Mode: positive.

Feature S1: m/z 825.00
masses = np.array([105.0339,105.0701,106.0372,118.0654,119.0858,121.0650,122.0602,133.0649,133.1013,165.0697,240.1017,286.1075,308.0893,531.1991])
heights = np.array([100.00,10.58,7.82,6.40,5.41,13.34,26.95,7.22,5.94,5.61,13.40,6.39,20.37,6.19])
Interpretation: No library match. Formula: undetermined. By mass alone: 133.1013 C10H13+, 122.0602 C7H8NO+, 121.0650 C8H9O+, 119.0858 C9H11+, 118.0654 C8H8N+, 105.0701 C8H9+. It comes off at 565 s.

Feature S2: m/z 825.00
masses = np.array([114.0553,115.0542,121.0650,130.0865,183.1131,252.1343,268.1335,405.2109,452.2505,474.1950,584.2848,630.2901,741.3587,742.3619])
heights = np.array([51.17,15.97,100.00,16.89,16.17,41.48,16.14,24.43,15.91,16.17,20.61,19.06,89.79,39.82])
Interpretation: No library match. Formula: undetermined. By mass alone: 130.0865 C6H12NO2+, 121.0650 C8H9O+, 115.0542 C9H7+, 114.0553 C5H8NO2+. It comes off at 569 s.

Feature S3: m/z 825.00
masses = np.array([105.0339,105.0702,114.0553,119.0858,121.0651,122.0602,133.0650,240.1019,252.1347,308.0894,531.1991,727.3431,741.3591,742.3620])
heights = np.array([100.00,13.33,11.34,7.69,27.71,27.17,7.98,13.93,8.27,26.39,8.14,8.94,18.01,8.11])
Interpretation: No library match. Formula: undetermined. By mass alone: 122.0602 C7H8NO+, 121.0651 C8H9O+, 119.0858 C9H11+, 114.0553 C5H8NO2+, 105.0702 C8H9+. It comes off at 566 s.

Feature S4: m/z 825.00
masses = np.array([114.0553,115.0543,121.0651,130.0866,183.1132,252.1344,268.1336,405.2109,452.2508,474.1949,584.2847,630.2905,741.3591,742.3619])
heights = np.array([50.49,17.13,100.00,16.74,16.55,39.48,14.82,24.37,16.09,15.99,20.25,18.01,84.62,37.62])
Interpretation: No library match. Formula: undetermined. By mass alone: 130.0866 C6H12NO2+, 121.0651 C8H9O+, 115.0543 C9H7+, 114.0553 C5H8NO2+. It comes off at 568 s.

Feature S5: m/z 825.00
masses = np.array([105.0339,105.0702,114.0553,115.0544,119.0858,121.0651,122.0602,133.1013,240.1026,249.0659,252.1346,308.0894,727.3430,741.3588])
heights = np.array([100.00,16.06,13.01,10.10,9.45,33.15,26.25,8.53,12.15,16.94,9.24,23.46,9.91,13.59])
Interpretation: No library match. Formula: undetermined. By mass alone: 133.1013 C10H13+, 122.0602 C7H8NO+, 121.0651 C8H9O+, 119.0858 C9H11+, 115.0544 C9H7+, 114.0553 C5H8NO2+, 105.0702 C8H9+. It comes off at 563 s.

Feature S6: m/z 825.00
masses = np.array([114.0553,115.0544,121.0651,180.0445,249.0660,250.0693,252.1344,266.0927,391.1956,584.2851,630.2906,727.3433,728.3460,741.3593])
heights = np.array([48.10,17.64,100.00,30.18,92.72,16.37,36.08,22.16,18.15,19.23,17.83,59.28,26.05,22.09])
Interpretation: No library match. Formula: undetermined. By mass alone: 121.0651 C8H9O+, 115.0544 C9H7+, 114.0553 C5H8NO2+. It comes off at 562 s.

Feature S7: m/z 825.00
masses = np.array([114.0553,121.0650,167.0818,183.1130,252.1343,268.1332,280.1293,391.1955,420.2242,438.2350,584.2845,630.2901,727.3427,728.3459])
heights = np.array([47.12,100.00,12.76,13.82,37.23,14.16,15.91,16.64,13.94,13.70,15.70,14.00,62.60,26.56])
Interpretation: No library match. Formula: undetermined. By mass alone: 167.0818 C8H11N2O2+, 121.0650 C8H9O+, 114.0553 C5H8NO2+. It comes off at 561 s.

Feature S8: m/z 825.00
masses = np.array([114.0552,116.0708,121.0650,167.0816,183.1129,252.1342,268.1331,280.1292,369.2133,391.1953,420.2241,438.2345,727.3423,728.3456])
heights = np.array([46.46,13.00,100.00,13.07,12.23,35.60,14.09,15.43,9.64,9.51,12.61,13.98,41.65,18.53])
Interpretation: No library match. Formula: undetermined. By mass alone: 167.0816 C8H11N2O2+, 121.0650 C8H9O+, 116.0708 C5H10NO2+, 114.0552 C5H8NO2+. It comes off at 560 s.

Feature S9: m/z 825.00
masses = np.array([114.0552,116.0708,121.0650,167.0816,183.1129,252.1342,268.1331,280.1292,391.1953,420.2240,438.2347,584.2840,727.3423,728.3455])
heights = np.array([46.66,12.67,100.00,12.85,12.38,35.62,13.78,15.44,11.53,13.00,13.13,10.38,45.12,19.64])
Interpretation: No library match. Formula: undetermined. By mass alone: 167.0816 C8H11N2O2+, 121.0650 C8H9O+, 116.0708 C5H10NO2+, 114.0552 C5H8NO2+. It comes off at 561 s.

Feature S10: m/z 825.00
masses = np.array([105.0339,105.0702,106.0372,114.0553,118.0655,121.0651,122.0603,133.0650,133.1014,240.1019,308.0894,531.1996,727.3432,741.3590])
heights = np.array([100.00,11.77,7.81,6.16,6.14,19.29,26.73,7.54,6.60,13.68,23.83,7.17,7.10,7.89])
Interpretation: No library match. Formula: undetermined. By mass alone: 133.1014 C10H13+, 122.0603 C7H8NO+, 121.0651 C8H9O+, 118.0655 C8H8N+, 114.0553 C5H8NO2+, 105.0702 C8H9+. It comes off at 565 s.

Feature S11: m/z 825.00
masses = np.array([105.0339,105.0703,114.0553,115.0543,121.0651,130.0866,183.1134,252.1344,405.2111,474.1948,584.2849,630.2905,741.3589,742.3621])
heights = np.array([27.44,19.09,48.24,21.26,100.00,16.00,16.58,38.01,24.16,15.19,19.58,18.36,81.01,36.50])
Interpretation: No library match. Formula: undetermined. By mass alone: 130.0866 C6H12NO2+, 121.0651 C8H9O+, 115.0543 C9H7+, 114.0553 C5H8NO2+, 105.0703 C8H9+. It comes off at 567 s.

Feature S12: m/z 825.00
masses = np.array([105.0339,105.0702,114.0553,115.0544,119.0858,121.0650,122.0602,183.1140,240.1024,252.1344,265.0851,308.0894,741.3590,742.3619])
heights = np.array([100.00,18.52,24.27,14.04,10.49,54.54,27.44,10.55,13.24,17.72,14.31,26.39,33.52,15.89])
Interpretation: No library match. Formula: undetermined. By mass alone: 122.0602 C7H8NO+, 121.0650 C8H9O+, 119.0858 C9H11+, 115.0544 C9H7+, 114.0553 C5H8NO2+, 105.0702 C8H9+. It comes off at 566 s.

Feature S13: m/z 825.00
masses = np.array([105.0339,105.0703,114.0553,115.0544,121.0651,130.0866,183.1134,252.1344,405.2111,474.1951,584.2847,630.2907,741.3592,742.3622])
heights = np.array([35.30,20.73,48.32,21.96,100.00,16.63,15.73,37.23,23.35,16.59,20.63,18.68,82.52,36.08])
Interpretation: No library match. Formula: undetermined. By mass alone: 130.0866 C6H12NO2+, 121.0651 C8H9O+, 115.0544 C9H7+, 114.0553 C5H8NO2+, 105.0703 C8H9+. It comes off at 567 s.

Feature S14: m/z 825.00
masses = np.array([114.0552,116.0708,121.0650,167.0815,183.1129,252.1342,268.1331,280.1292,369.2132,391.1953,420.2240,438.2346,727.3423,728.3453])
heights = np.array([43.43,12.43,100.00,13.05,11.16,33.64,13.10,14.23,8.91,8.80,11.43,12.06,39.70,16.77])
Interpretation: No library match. Formula: undetermined. By mass alone: 167.0815 C8H11N2O2+, 121.0650 C8H9O+, 116.0708 C5H10NO2+, 114.0552 C5H8NO2+. It comes off at 560 s.

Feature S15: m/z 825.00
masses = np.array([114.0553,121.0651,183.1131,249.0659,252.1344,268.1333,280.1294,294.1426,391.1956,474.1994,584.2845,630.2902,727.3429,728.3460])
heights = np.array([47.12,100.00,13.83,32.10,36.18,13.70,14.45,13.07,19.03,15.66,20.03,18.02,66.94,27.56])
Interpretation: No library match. Formula: undetermined. By mass alone: 121.0651 C8H9O+, 114.0553 C5H8NO2+. It comes off at 562 s.

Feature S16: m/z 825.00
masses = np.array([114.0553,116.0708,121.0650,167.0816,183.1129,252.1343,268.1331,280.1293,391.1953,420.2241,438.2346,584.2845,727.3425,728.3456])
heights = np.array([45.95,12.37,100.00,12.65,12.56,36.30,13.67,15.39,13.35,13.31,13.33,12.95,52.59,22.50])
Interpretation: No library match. Formula: undetermined. By mass alone: 167.0816 C8H11N2O2+, 121.0650 C8H9O+, 116.0708 C5H10NO2+, 114.0553 C5H8NO2+. It comes off at 561 s.

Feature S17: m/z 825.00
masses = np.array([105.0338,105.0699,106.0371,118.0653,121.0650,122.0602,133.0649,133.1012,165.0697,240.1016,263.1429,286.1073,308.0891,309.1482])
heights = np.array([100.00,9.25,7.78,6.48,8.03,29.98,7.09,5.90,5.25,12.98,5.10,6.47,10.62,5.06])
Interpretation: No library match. Formula: undetermined. By mass alone: 133.1012 C10H13+, 122.0602 C7H8NO+, 121.0650 C8H9O+, 118.0653 C8H8N+, 105.0699 C8H9+. It comes off at 564 s.

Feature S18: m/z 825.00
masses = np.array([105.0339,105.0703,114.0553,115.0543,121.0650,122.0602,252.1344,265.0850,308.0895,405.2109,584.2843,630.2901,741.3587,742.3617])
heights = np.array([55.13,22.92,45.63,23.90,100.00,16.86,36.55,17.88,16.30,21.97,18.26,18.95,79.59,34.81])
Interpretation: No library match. Formula: undetermined. By mass alone: 122.0602 C7H8NO+, 121.0650 C8H9O+, 115.0543 C9H7+, 114.0553 C5H8NO2+, 105.0703 C8H9+. It comes off at 567 s.

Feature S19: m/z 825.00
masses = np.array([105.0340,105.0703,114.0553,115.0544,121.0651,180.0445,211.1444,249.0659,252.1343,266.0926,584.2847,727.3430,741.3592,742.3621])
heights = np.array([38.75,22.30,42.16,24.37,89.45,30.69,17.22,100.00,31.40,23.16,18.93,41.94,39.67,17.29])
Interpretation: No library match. Formula: undetermined. By mass alone: 121.0651 C8H9O+, 115.0544 C9H7+, 114.0553 C5H8NO2+, 105.0703 C8H9+. It comes off at 563 s.

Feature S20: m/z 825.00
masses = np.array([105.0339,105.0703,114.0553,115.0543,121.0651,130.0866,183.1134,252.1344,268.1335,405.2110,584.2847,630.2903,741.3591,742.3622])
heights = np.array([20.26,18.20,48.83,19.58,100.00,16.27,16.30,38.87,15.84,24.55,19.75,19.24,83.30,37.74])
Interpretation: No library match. Formula: undetermined. By mass alone: 130.0866 C6H12NO2+, 121.0651 C8H9O+, 115.0543 C9H7+, 114.0553 C5H8NO2+, 105.0703 C8H9+. It comes off at 568 s.

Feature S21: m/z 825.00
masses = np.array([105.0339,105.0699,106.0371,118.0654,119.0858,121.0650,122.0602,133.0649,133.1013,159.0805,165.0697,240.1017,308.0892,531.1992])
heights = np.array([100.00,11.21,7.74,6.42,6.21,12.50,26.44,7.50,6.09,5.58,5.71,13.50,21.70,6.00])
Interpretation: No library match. Formula: undetermined. By mass alone: 133.1013 C10H13+, 122.0602 C7H8NO+, 121.0650 C8H9O+, 119.0858 C9H11+, 118.0654 C8H8N+, 105.0699 C8H9+. It comes off at 563 s.

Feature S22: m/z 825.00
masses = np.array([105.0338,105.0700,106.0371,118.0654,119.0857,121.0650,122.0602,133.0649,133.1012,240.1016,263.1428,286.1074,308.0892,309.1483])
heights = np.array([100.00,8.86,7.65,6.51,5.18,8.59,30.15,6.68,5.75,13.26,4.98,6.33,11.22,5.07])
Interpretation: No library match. Formula: undetermined. By mass alone: 133.1012 C10H13+, 122.0602 C7H8NO+, 121.0650 C8H9O+, 119.0857 C9H11+, 118.0654 C8H8N+, 105.0700 C8H9+. It comes off at 564 s.

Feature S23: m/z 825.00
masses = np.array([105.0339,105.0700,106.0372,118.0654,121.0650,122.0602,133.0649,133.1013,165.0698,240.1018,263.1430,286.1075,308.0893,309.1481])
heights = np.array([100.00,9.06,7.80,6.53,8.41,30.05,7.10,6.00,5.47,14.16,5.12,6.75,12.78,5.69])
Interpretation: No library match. Formula: undetermined. By mass alone: 133.1013 C10H13+, 122.0602 C7H8NO+, 121.0650 C8H9O+, 118.0654 C8H8N+, 105.0700 C8H9+. It comes off at 564 s.

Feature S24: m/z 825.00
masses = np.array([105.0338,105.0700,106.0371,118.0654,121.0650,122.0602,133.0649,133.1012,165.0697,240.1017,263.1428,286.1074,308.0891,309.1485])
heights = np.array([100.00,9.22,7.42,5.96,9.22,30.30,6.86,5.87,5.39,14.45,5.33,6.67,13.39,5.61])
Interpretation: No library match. Formula: undetermined. By mass alone: 133.1012 C10H13+, 122.0602 C7H8NO+, 121.0650 C8H9O+, 118.0654 C8H8N+, 105.0700 C8H9+. It comes off at 565 s.

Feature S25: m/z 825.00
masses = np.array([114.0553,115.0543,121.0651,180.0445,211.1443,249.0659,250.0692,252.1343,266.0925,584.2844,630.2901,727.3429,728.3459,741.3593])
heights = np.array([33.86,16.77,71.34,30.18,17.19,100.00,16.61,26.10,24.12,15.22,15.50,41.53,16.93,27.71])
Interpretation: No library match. Formula: undetermined. By mass alone: 121.0651 C8H9O+, 115.0543 C9H7+, 114.0553 C5H8NO2+. It comes off at 562 s.

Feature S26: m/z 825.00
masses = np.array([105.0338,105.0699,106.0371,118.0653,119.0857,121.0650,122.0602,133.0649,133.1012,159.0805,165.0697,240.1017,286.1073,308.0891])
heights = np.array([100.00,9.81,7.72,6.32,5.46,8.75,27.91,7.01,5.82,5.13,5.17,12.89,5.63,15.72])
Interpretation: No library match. Formula: undetermined. By mass alone: 133.1012 C10H13+, 122.0602 C7H8NO+, 121.0650 C8H9O+, 119.0857 C9H11+, 118.0653 C8H8N+, 105.0699 C8H9+. It comes off at 563 s.

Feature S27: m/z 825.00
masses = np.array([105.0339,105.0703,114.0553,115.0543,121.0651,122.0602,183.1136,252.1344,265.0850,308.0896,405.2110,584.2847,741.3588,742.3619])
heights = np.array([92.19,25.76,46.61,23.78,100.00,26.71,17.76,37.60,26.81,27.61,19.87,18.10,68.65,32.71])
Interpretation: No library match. Formula: undetermined. By mass alone: 122.0602 C7H8NO+, 121.0651 C8H9O+, 115.0543 C9H7+, 114.0553 C5H8NO2+, 105.0703 C8H9+. It comes off at 566 s.

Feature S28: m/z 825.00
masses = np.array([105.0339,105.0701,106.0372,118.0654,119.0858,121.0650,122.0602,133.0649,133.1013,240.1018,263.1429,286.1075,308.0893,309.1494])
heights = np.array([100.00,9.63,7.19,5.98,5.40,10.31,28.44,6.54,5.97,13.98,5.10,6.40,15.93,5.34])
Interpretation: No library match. Formula: undetermined. By mass alone: 133.1013 C10H13+, 122.0602 C7H8NO+, 121.0650 C8H9O+, 119.0858 C9H11+, 118.0654 C8H8N+, 105.0701 C8H9+. It comes off at 565 s.

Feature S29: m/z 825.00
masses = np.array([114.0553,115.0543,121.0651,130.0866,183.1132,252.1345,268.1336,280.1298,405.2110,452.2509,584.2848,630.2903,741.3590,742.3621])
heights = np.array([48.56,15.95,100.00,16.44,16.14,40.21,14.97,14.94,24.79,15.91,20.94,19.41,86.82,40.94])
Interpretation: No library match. Formula: undetermined. By mass alone: 130.0866 C6H12NO2+, 121.0651 C8H9O+, 115.0543 C9H7+, 114.0553 C5H8NO2+. It comes off at 569 s.

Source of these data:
MS platform: Q Exactive HF
Preparation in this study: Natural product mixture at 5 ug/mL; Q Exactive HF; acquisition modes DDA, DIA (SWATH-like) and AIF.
Sample: method: all-ion fragmentation (AIF), Q Exactive HF; material: mixture of natural product standards; run type: standard; dose: 5 ug/mL
Project: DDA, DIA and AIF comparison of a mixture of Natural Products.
